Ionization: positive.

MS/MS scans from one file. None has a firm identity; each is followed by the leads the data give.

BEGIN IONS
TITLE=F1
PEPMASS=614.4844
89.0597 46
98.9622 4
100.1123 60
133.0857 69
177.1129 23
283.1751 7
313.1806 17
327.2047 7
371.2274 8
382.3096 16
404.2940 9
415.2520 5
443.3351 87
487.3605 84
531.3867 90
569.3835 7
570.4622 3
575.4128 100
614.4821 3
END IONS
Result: Tentative composition C31H68NO10+. Much of the strong signal is not assigned to this ion.

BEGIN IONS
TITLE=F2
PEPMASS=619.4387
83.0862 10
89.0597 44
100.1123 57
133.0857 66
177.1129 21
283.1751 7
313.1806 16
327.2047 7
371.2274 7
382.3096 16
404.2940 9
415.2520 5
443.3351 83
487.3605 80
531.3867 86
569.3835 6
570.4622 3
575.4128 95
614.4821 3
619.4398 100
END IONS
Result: Small ions: 100.1123 C6H14N+, 89.0597 C4H9O2+, 83.0862 C6H11+.

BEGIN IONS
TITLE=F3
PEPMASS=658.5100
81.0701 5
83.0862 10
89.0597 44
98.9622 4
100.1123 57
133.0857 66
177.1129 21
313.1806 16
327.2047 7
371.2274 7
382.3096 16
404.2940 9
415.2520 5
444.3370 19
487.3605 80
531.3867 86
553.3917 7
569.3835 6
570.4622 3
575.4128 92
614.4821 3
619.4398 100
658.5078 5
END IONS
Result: Tentative composition C33H72NO11+. Much of the strong signal is not assigned to this ion.

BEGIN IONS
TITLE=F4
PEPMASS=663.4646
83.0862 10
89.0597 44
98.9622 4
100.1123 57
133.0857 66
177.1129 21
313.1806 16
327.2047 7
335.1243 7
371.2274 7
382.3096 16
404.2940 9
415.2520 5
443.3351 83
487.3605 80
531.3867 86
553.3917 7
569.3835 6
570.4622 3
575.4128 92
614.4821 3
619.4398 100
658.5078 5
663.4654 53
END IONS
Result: Small ions: 100.1123 C6H14N+, 89.0597 C4H9O2+, 83.0862 C6H11+.

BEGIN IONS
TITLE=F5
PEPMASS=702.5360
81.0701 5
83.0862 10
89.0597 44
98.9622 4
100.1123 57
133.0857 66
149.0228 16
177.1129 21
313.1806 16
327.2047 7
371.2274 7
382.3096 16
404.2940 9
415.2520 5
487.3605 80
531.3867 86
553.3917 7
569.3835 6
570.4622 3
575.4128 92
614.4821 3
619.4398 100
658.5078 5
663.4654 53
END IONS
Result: Small ions: 100.1123 C6H14N+, 89.0597 C4H9O2+, 83.0862 C6H11+, 81.0701 C6H9+.

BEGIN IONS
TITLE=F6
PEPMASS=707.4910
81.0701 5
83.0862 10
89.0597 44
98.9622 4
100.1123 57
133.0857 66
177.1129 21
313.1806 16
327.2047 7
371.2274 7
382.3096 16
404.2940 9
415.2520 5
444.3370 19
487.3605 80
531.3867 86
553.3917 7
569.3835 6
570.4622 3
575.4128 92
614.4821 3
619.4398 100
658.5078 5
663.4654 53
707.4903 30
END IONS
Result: Small ions: 100.1123 C6H14N+, 89.0597 C4H9O2+, 83.0862 C6H11+, 81.0701 C6H9+.

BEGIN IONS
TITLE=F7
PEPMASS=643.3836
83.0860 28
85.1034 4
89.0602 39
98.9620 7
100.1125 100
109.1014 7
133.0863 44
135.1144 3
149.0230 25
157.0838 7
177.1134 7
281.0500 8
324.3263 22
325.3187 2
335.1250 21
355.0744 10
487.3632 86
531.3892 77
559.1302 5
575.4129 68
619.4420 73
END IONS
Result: Small ions: 109.1014 C8H13+, 100.1125 C6H14N+, 89.0602 C4H9O2+, 83.0860 C6H11+.

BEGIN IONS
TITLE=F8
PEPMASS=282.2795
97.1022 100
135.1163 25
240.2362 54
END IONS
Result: Ion formula C18H36NO+; adduct and structure open. Estimated probability 1.00.
Annotated peaks: m/z 97.1022 C7H13+; m/z 135.1163 C10H15+
